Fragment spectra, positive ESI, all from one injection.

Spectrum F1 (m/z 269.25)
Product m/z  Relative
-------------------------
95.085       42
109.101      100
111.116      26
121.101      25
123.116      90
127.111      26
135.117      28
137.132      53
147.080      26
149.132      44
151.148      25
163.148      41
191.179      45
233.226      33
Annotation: Formula: undetermined. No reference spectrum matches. Eluted at 11.6 min.

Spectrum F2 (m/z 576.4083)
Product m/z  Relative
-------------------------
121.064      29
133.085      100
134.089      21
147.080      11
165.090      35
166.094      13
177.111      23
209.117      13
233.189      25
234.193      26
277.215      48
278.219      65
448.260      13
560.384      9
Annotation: By mass alone: 133.085 C6H13O3+, 121.064 C8H9O+. Commonly read as 133.085 (polyethylene glycol unit), though other structures fit. Formula: undetermined. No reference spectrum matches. Eluted at 10.6 min.

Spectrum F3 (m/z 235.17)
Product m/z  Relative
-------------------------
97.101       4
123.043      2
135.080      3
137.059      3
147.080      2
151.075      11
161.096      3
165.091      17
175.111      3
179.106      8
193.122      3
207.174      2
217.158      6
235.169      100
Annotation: By mass alone: 135.080 C9H11O+, 97.101 C7H13+. Formula: undetermined. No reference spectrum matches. Eluted at 10.0 min.

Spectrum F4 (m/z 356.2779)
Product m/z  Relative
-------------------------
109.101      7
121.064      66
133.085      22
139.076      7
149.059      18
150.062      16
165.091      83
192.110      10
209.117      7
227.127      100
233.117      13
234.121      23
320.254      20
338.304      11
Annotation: By mass alone: 139.076 C8H11O2+, 133.085 C6H13O3+, 121.064 C8H9O+, 109.101 C8H13+. Commonly read as 133.085 (polyethylene glycol unit), though other structures fit. Formula: undetermined. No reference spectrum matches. Eluted at 12.0 min.

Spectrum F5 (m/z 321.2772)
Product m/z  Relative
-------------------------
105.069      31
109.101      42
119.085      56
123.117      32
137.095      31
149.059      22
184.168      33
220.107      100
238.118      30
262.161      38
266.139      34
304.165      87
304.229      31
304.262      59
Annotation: By mass alone: 123.117 C9H15+, 119.085 C9H11+, 109.101 C8H13+, 105.069 C8H9+. Formula: undetermined. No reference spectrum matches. Eluted at 10.5 min.

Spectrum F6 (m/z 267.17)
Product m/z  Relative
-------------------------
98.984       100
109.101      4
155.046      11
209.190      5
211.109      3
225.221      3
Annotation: Formula: undetermined. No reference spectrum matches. Eluted at 12.0 min.

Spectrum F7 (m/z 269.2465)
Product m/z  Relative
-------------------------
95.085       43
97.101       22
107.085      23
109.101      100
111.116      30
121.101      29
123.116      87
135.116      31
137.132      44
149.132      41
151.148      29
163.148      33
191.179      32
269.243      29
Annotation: By mass alone: 151.148 C11H19+, 137.132 C10H17+, 123.116 C9H15+, 111.116 C8H15+, 109.101 C8H13+, 97.101 C7H13+, 95.085 C7H11+. Formula: undetermined. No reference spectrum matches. Eluted at 10.5 min.

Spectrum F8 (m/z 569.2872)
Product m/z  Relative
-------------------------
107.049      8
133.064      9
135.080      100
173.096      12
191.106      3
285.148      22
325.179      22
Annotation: By mass alone: 135.080 C9H11O+, 107.049 C7H7O+. Formula: undetermined. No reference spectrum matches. Eluted at 12.2 min.

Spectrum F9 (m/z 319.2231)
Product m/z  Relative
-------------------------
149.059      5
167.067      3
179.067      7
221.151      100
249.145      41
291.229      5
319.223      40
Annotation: Formula: undetermined. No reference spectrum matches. Eluted at 11.6 min.

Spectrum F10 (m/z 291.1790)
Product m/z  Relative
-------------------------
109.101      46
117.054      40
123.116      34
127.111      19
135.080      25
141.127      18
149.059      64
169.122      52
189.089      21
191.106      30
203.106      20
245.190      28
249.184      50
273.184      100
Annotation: By mass alone: 169.122 C10H17O2+, 141.127 C9H17O+, 135.080 C9H11O+, 127.111 C8H15O+, 123.116 C9H15+, 117.054 C5H9O3+, 109.101 C8H13+. Formula: undetermined. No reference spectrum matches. Eluted at 11.7 min.

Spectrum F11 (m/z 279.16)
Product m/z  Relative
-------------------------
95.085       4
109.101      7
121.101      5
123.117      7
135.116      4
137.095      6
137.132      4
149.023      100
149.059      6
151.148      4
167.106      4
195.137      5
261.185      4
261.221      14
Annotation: By mass alone: 123.117 C9H15+, 121.101 C9H13+, 109.101 C8H13+. Formula: undetermined. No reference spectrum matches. Eluted at 12.1 min.

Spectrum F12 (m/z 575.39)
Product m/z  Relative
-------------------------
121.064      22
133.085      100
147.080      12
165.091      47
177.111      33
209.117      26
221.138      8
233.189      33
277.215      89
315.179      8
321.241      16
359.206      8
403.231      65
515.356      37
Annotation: By mass alone: 133.085 C6H13O3+, 121.064 C8H9O+. Commonly read as 133.085 (polyethylene glycol unit), though other structures fit. Formula: undetermined. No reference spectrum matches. Eluted at 12.3 min.

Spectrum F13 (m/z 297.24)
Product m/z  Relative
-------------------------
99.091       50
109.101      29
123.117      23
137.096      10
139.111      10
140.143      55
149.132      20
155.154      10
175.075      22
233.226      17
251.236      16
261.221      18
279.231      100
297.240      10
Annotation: By mass alone: 109.101 C8H13+. Formula: undetermined. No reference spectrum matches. Eluted at 10.2 min.

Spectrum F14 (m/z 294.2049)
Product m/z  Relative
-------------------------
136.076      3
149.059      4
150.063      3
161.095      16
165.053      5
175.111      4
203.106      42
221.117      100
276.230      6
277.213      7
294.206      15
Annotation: Formula: undetermined. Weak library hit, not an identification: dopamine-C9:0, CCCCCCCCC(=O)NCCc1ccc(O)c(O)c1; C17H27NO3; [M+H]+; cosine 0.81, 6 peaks. Eluted at 10.3 min.

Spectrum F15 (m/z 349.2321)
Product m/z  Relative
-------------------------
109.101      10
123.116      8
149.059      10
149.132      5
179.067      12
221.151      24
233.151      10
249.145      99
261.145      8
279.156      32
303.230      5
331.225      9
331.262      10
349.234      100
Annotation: By mass alone: 123.116 C9H15+, 109.101 C8H13+. Formula: undetermined. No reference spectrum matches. Eluted at 11.5 min.

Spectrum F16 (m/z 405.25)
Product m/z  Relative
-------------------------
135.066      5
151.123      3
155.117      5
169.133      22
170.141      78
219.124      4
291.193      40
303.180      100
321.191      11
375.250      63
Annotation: By mass alone: 169.133 C9H17N2O+, 155.117 C8H15N2O+. Formula: undetermined. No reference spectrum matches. Eluted at 12.0 min.

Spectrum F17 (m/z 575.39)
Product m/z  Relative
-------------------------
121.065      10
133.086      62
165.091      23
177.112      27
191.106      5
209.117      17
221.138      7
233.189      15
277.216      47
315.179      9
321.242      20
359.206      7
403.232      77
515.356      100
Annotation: By mass alone: 133.086 C6H13O3+, 121.065 C8H9O+. Commonly read as 133.086 (polyethylene glycol unit), though other structures fit. Formula: undetermined. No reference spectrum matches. Eluted at 11.1 min.

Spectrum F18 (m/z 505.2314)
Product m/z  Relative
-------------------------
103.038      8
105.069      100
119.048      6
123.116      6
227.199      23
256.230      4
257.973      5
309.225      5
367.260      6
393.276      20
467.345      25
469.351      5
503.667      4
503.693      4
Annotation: By mass alone: 123.116 C9H15+, 105.069 C8H9+, 103.038 C4H7O3+. Formula: undetermined. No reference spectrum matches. Eluted at 11.4 min.

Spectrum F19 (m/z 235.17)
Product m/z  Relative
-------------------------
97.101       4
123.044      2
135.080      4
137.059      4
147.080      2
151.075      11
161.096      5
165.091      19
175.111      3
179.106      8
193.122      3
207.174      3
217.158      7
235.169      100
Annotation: By mass alone: 135.080 C9H11O+, 123.044 C7H7O2+, 97.101 C7H13+. Formula: undetermined. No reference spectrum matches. Eluted at 11.0 min.

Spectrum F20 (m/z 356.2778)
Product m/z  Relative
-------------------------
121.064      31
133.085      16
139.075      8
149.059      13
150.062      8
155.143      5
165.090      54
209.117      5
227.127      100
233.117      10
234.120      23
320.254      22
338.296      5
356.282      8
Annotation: By mass alone: 155.143 C10H19O+, 133.085 C6H13O3+, 121.064 C8H9O+. Commonly read as 133.085 (polyethylene glycol unit), though other structures fit. Formula: undetermined. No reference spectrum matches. Eluted at 10.8 min.

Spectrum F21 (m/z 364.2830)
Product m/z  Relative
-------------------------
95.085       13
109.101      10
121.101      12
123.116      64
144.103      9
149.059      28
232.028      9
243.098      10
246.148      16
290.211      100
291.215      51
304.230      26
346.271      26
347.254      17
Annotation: By mass alone: 123.116 C9H15+, 121.101 C9H13+, 109.101 C8H13+, 95.085 C7H11+. Formula: undetermined. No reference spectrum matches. Eluted at 11.8 min.

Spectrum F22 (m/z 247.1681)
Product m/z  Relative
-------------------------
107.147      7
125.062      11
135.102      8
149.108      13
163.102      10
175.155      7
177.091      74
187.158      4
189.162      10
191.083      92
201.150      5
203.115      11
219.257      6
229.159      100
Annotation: Formula: undetermined. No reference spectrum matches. Eluted at 11.7 min.

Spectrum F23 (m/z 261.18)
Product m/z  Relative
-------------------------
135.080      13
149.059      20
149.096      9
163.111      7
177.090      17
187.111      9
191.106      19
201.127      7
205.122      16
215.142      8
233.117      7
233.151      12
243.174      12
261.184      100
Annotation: Formula: undetermined. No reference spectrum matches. Eluted at 11.8 min.

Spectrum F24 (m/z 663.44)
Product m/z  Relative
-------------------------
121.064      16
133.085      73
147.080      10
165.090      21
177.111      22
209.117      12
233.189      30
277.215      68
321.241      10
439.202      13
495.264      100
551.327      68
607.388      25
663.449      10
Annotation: By mass alone: 133.085 C6H13O3+, 121.064 C8H9O+. Commonly read as 133.085 (polyethylene glycol unit), though other structures fit. Formula: undetermined. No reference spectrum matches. Eluted at 11.0 min.

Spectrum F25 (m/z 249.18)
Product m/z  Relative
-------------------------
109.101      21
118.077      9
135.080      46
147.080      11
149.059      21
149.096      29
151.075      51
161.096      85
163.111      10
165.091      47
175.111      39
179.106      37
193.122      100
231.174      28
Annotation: Formula: undetermined. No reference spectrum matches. Eluted at 12.5 min.

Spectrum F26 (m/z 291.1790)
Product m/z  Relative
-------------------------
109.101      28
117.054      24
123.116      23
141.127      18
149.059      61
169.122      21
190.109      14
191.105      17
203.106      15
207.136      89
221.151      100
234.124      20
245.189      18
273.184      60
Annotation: By mass alone: 169.122 C10H17O2+, 141.127 C9H17O+, 123.116 C9H15+, 117.054 C5H9O3+, 109.101 C8H13+. Formula: undetermined. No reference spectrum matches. Eluted at 10.6 min.

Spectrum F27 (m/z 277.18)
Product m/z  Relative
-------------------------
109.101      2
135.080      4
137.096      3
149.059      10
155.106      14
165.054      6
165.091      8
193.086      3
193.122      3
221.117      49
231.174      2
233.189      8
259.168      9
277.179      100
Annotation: By mass alone: 155.106 C9H15O2+, 137.096 C9H13O+, 135.080 C9H11O+. Formula: undetermined. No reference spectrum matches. Eluted at 10.8 min.

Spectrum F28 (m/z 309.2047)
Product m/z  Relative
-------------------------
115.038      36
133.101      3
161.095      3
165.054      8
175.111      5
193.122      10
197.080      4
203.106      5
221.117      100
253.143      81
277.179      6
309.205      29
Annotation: By mass alone: 115.038 C5H7O3+. Formula: undetermined. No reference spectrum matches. Eluted at 11.2 min.

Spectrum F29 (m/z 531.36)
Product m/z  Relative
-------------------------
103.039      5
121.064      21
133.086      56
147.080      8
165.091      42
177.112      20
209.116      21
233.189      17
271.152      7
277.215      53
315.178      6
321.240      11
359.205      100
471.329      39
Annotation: By mass alone: 133.086 C6H13O3+, 121.064 C8H9O+, 103.039 C4H7O3+. Commonly read as 133.086 (polyethylene glycol unit), though other structures fit. Formula: undetermined. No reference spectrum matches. Eluted at 10.4 min.

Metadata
Organism: Homo sapiens
Instrument: LTQ Orbitrap Velos
Extract: MPLEx chloroform phase (lipids)
Material: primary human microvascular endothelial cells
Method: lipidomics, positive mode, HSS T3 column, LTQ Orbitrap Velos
Treatment: icMERS-CoV infection
Time: 24 h
Title: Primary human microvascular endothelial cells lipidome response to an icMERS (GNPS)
